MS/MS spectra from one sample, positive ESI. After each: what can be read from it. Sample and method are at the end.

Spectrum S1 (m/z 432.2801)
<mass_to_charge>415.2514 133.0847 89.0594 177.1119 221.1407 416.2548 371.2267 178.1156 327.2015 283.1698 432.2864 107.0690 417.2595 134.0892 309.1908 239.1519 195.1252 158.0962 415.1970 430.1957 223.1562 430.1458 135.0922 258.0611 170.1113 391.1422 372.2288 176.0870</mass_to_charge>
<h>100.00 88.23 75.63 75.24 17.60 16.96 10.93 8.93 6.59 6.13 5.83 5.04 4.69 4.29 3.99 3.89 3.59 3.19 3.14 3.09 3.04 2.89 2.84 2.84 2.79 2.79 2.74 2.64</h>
[M+NH4]+ of C18H38O10, probably Nonaethylene glycol, OCCOCCOCCOCCOCCOCCOCCOCCOCCO. Class: Organooxygen compounds. Estimated probability 0.84. Elutes at 41 s.
Candidates for C18H38O10 [M+NH4]+, with the chance of each: Nonaethylene glycol, OCCOCCOCCOCCOCCOCCOCCOCCOCCO, p=84%; other, p=16%
Fragment ions: m/z 89.0594 C4H9O2+ from *CCOCCO; m/z 177.1119 C8H17O4+ from *CCOCCOCCOCCO; m/z 221.1407 C13H19NO2+•; m/z 327.2015 C14H31O8+ from *OCCOCCOCCOCCOCCOCCOCCO; m/z 371.2267 C16H35O9+ from *OCCOCCOCCOCCOCCOCCOCCOCCO; m/z 415.2514 C18H39O10+ loss of NH3

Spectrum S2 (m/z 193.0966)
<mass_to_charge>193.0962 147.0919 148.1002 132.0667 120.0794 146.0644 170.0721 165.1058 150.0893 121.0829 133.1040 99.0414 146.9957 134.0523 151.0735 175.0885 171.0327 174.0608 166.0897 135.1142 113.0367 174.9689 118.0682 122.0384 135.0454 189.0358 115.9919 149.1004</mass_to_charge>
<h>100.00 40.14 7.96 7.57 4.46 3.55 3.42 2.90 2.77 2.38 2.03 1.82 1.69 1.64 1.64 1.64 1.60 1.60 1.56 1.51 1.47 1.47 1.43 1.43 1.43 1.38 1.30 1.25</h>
Ion C10H13N2O2+, likely [M+H]+ of C10H12N2O2; structure open. Estimated probability 0.70. Elutes at 46 s.
Fragment ions: m/z 147.0919 C9H11N2+ loss of CH2O2; m/z 148.1002 C9H12N2+•; m/z 193.0962 precursor

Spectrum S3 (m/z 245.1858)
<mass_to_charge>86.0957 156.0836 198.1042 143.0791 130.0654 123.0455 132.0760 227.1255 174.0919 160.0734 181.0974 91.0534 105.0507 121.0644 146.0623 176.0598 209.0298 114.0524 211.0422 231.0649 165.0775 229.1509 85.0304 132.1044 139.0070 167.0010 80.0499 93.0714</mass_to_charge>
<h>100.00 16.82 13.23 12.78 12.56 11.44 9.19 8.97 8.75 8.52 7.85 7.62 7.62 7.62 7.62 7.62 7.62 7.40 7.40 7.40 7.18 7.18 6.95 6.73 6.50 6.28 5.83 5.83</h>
Ion formula probably C12H25N2O3+. Class: Carboxylic acids and derivatives. Estimated probability 0.59. Elutes at 46 s.
Fragment ions: m/z 80.0499 C5H6N+; m/z 86.0957 C5H12N+; m/z 91.0534 C7H7+; m/z 121.0644 C8H9O+; m/z 130.0654 C9H8N+

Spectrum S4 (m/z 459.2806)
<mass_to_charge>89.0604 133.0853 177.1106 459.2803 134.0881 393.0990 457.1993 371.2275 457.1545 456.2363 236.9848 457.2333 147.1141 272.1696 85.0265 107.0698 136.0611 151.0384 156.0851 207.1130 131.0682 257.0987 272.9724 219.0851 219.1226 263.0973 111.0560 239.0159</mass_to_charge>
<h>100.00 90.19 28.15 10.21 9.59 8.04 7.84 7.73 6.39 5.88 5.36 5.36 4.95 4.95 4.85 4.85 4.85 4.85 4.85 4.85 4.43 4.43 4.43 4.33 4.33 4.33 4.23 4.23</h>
[M+H]+ of C20H42O11, probably decaethylene glycol, OCCOCCOCCOCCOCCOCCOCCOCCOCCOCCO. Class: Organooxygen compounds. Estimated probability 0.79. Elutes at 46 s.
Candidates for C20H42O11 [M+H]+, with the chance of each: decaethylene glycol, OCCOCCOCCOCCOCCOCCOCCOCCOCCOCCO, p=79%; other, p=21%
Fragment ions: m/z 89.0604 C4H9O2+ from *CCOCCO; m/z 107.0698 C4H11O3+ from *OCCOCCO; m/z 133.0853 C6H13O3+ from *CCOCCOCCO; m/z 151.0384 C8H7O3+; m/z 219.0851 C9H15O6+; m/z 219.1226 C10H19O5+; m/z 371.2275 C16H35O9+ from *OCCOCCOCCOCCOCCOCCOCCOCCO; m/z 459.2803 precursor

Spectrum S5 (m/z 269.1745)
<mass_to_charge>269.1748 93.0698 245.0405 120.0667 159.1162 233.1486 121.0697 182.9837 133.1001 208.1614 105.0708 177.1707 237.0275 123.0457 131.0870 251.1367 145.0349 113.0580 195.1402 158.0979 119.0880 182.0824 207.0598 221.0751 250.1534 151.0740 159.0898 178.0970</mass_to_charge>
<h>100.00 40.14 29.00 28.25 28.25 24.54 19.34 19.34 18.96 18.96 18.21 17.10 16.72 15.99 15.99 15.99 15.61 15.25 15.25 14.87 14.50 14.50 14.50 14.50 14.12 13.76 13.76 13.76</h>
The ion is C15H25O4+. Much of the strong signal is not assigned to this ion. Elutes at 46 s.

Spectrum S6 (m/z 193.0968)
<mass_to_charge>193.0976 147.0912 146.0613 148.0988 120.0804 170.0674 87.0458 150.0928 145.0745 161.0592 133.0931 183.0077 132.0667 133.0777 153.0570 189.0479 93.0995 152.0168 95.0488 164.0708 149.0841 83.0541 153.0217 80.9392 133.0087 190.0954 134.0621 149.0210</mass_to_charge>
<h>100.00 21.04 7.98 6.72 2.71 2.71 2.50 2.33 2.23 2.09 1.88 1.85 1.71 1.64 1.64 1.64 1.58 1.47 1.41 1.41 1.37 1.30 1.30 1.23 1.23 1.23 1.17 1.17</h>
Ion C10H13N2O2+, likely [M+H]+ of C10H12N2O2; structure open. Estimated probability 0.82. Elutes at 46 s.
Fragment ions: m/z 95.0488 C6H7O+ loss of C4H6N2O; m/z 120.0804 C8H10N+ loss of C2H3NO2; m/z 147.0912 C9H11N2+ loss of CH2O2; m/z 148.0988 C9H12N2+•; m/z 164.0708 C9H10NO2+ loss of CH3N; m/z 193.0976 precursor

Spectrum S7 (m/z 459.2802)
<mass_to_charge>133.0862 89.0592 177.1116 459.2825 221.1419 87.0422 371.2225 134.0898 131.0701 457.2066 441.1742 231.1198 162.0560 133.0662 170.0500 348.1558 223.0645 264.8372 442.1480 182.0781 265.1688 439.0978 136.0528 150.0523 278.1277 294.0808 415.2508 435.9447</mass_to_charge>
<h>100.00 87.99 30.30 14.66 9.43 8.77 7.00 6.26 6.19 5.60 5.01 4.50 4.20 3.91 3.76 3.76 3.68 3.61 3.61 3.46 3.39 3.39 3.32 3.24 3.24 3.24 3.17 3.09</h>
[M+H]+ of C20H42O11, probably decaethylene glycol, OCCOCCOCCOCCOCCOCCOCCOCCOCCOCCO. A better scan would help confirm this. Estimated probability 0.77. Elutes at 47 s.
Candidates for C20H42O11 [M+H]+, with the chance of each: decaethylene glycol, OCCOCCOCCOCCOCCOCCOCCOCCOCCOCCO, p=77%; other, p=23%
Fragment ions: m/z 89.0592 C4H9O2+ from *CCOCCO; m/z 131.0701 C6H11O3+; m/z 133.0862 C6H13O3+ from *CCOCCOCCO; m/z 177.1116 C8H17O4+ from *CCOCCOCCOCCO; m/z 459.2825 precursor

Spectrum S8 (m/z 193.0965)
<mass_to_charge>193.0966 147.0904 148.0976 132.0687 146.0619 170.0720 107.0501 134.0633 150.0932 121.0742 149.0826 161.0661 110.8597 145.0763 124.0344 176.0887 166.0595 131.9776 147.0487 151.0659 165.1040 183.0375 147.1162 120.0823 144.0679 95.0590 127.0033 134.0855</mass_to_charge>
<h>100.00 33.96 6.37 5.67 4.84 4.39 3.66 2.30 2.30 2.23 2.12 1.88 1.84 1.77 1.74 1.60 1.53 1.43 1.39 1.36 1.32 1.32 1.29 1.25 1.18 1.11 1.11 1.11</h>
Ion formula probably C10H13N2O2+. A better scan would help confirm this. Elutes at 47 s.

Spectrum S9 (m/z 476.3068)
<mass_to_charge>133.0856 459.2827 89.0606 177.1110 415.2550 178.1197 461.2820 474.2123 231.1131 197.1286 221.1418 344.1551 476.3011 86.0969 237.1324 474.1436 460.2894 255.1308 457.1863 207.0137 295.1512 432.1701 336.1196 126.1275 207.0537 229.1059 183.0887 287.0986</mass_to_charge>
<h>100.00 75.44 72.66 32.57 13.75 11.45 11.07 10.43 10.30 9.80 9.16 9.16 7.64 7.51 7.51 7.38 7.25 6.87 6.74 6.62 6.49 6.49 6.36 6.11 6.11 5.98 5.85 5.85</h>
[M+NH4]+ of C20H42O11, probably decaethylene glycol, OCCOCCOCCOCCOCCOCCOCCOCCOCCOCCO. Estimated probability 0.83. Elutes at 48 s.
Candidates for C20H42O11 [M+NH4]+, with the chance of each: decaethylene glycol, OCCOCCOCCOCCOCCOCCOCCOCCOCCOCCO, p=83%; other, p=17%
Fragment ions: m/z 89.0606 C4H9O2+ from *CCOCCO; m/z 133.0856 C6H13O3+ from *CCOCCOCCO; m/z 177.1110 C8H17O4+ from *CCOCCOCCOCCO; m/z 207.0137 C6H7O8+; m/z 229.1059 C11H17O5+; m/z 237.1324 C10H21O6+ from *OCCOCCOCCOCCOCCO; m/z 415.2550 C18H39O10+ from *OCCOCCOCCOCCOCCOCCOCCOCCOCCO; m/z 476.3011 precursor

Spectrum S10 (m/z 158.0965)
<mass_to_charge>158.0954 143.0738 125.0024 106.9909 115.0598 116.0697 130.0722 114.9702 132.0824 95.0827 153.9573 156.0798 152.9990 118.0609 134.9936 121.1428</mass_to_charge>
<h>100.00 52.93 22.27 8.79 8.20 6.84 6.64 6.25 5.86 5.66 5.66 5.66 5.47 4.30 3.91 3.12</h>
Ion formula probably C11H12N+. A better scan would help confirm this. Elutes at 49 s.

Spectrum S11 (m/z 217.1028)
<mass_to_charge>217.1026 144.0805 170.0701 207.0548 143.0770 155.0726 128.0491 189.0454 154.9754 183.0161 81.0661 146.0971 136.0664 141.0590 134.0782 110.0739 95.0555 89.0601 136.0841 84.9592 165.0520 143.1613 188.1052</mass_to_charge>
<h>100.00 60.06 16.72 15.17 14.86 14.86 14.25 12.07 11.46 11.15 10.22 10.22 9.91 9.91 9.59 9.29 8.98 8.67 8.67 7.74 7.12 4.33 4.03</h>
By mass alone: 89.0601 C4H9O2+. Formula: undetermined. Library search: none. Elutes at 49 s.

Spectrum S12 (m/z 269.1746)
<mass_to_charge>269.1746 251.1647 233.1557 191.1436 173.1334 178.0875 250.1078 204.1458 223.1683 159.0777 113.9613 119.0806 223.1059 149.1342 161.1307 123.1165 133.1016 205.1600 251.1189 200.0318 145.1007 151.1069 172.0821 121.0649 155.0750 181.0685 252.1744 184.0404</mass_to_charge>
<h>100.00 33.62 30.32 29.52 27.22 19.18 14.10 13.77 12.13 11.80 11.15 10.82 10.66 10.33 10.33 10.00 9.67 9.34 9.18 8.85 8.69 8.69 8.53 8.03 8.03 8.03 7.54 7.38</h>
The ion is C15H25O4+. Elutes at 49 s.

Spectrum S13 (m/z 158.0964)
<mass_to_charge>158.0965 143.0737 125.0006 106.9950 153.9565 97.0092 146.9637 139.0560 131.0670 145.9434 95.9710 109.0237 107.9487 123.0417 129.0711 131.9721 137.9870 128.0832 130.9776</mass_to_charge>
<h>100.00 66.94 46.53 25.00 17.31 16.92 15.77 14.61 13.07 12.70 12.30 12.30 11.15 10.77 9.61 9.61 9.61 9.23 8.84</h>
Ion formula probably C11H12N+. A better scan would help confirm this. Much of the strong signal is not assigned to this ion. Elutes at 49 s.

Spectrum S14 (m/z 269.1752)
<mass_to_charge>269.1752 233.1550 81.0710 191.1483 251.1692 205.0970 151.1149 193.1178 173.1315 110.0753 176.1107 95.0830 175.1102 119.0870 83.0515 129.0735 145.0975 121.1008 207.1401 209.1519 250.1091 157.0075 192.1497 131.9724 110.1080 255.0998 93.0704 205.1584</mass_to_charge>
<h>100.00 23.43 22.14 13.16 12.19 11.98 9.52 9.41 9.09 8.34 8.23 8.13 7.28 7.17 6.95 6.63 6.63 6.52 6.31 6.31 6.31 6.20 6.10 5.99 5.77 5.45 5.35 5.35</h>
Precursor loses CH2O2 + H2O to 205.1584. By mass alone: 121.1008 C9H13+, 93.0704 C7H9+. Formula: undetermined. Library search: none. Elutes at 50 s.

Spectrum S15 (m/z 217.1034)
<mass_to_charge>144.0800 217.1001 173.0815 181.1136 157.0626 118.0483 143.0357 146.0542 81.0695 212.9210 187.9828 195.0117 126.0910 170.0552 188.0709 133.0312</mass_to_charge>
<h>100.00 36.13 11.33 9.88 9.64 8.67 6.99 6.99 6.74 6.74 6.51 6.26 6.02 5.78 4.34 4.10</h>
By mass alone: 170.0552 C6H8N3O3+, 81.0695 C6H9+. Formula: undetermined. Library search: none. Elutes at 50 s.

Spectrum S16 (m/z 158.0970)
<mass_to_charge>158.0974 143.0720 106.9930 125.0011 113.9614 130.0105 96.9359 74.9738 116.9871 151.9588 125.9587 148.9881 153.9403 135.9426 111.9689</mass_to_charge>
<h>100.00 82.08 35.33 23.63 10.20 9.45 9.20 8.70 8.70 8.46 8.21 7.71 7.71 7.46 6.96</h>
Ion formula probably C11H12N+. A better scan would help confirm this. Elutes at 52 s.

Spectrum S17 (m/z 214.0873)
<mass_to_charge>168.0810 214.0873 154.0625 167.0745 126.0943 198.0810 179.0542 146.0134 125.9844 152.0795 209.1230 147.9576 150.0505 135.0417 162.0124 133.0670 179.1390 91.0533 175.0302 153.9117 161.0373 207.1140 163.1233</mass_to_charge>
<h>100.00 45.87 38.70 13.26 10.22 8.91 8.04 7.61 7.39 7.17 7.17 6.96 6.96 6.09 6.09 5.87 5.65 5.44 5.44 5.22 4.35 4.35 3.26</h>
Ion formula probably C13H12NO2+. A better scan would help confirm this. Estimated probability 0.79. Elutes at 52 s.
Fragment ions: m/z 91.0533 C7H7+; m/z 168.0810 C12H10N+ loss of CH2O2; m/z 214.0873 precursor

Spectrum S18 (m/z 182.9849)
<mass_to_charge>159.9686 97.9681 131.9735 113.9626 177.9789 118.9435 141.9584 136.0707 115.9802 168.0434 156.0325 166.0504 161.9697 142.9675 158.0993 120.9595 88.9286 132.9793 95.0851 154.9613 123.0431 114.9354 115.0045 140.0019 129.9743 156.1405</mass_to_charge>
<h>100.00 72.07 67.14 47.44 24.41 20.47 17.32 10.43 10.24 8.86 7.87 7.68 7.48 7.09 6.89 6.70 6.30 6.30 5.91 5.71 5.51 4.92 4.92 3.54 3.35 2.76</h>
Likely inorganic or metal-containing ion. Estimated probability 0.80. Elutes at 54 s.

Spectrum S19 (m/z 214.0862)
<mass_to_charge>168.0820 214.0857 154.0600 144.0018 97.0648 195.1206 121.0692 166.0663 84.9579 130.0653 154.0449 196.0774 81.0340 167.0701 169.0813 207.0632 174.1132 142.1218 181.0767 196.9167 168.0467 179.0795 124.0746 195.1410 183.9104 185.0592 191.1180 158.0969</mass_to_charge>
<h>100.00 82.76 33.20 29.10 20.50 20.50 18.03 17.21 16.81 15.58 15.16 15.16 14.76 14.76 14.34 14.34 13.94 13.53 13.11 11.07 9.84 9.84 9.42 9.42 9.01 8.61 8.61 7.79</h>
Ion C13H12NO2+, likely [M+H]+ of C13H11NO2; structure open. Elutes at 55 s.

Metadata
Sample origin: Homo sapiens
Acquired on: maXis
Study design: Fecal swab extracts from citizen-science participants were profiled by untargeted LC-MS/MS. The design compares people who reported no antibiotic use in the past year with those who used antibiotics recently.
Method: RP C18 LC-MS/MS positive, maXis qTOF
Material: feces (swab extract)
Extract: 90% ethanol
Title: AMG 500 antibiotics 09222016
